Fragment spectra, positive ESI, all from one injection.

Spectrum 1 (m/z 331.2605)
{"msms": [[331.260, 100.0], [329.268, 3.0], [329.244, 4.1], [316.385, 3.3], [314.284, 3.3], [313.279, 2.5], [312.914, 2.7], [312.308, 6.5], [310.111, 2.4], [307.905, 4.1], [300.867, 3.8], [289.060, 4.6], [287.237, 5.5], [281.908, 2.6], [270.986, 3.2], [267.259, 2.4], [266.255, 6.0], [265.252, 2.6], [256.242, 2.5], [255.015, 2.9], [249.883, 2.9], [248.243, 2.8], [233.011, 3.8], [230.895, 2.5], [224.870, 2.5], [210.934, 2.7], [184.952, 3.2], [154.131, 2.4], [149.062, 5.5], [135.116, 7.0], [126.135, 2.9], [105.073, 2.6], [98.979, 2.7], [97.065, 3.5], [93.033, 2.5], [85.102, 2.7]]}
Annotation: The ion is C20H36NaO2+. This ion alone may not settle the call. Elutes at 0.3 min.

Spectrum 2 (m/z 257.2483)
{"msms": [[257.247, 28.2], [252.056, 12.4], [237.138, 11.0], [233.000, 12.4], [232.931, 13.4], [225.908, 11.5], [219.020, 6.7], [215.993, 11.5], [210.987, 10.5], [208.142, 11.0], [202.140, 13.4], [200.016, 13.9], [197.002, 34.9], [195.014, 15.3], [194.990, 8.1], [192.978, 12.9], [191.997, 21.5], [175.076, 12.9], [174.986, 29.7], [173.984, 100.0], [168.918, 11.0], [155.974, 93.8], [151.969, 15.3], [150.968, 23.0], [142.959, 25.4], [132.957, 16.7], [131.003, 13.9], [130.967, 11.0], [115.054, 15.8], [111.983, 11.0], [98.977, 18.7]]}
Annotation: Ion formula probably C16H33O2+. May be an in-source fragment. Much of the strong signal is not assigned to this ion. Elutes at 0.7 min.

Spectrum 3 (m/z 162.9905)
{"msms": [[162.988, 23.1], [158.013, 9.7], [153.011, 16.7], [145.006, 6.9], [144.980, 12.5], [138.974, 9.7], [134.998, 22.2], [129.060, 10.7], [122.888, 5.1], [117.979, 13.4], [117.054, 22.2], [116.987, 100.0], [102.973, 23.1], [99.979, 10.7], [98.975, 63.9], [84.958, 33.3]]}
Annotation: Neutral losses: H2O to 144.980, CH2O2 + H2O to 98.975. Elutes at 0.7 min.

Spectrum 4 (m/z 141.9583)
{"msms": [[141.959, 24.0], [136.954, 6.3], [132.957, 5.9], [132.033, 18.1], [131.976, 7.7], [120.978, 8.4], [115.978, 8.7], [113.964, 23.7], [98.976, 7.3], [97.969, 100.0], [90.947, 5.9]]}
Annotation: Likely inorganic or metal-containing ion. (p = 0.80). Elutes at 1.5 min.

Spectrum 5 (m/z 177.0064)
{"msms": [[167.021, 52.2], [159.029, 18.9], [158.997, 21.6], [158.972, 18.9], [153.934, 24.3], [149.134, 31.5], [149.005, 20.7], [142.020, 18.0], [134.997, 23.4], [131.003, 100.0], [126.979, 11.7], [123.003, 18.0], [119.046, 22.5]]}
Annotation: Neutral losses: H2O to 158.997. Elutes at 2.9 min.

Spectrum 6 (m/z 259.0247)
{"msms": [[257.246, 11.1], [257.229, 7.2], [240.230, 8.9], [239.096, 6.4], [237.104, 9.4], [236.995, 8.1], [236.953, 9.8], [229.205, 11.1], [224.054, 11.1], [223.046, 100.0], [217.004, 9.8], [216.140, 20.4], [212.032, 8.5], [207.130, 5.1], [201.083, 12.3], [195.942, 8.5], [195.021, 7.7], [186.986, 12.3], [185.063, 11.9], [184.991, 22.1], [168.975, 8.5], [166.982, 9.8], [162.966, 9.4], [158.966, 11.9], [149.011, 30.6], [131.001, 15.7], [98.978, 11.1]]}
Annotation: Reads as iron adduct ion (FeC9H15O5+). This scan alone may not settle the call. (p = 0.58). Elutes at 5.6 min.

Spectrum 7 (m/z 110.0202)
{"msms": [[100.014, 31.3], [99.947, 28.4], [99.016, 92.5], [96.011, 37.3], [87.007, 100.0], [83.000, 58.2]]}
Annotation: Reads as magnesium adduct ion (MgC2H7O2Na+). This scan alone may not settle the call. (p = 0.80). Elutes at 5.9 min.

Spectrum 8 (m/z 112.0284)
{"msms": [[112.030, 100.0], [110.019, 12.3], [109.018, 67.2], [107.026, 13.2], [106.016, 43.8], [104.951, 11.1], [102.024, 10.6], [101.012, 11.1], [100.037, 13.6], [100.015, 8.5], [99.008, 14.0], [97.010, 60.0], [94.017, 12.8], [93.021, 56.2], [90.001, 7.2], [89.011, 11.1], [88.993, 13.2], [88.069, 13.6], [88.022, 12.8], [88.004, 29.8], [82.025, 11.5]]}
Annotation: Neutral losses: H2O to 94.017. Elutes at 6.9 min.

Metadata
Instrument: maXis
Run type: blank
Method: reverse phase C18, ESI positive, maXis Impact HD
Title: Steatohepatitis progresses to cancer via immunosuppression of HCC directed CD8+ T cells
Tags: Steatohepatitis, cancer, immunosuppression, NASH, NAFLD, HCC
